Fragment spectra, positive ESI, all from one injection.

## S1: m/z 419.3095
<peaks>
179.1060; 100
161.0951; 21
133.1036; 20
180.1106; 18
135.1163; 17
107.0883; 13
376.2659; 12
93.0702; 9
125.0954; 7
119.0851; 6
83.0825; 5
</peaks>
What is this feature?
Peaks explained: 179.1060 C11H15O2+, 161.0951 C11H13O+, 135.1163 C10H15+, 125.0954 C8H13O+, 119.0851 C9H11+, 93.0702 C7H9+. Ion C26H43O4+, likely [M+H]+ of C26H42O4; structure open. Retention time: 1386 s.

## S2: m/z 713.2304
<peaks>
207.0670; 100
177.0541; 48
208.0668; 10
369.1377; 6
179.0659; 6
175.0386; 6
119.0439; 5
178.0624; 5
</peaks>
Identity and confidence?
Assigned ions: 369.1377 C14H25O11+, 207.0670 C11H11O4+, 177.0541 C10H9O3+. Best ion formula, uncertain: C32H41O18+. Retention time: 621 s.

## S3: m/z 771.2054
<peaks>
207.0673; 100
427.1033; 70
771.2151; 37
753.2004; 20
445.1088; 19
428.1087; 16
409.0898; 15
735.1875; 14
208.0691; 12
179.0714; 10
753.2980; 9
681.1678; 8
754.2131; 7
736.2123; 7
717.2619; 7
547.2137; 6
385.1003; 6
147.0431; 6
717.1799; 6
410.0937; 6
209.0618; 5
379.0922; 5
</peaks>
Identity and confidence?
Precursor loses H2O to 753.2004, 2 H2O to 735.1875. Best ion formula, uncertain: C37H39O18+. The call may need more than this one scan. Retention time: 482 s.

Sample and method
Source: Eremophila latrobei
MS platform: micrOTOF-Q II
Material: leaf extract
Setting: eremean
Phylogenetic clade: h10
Project: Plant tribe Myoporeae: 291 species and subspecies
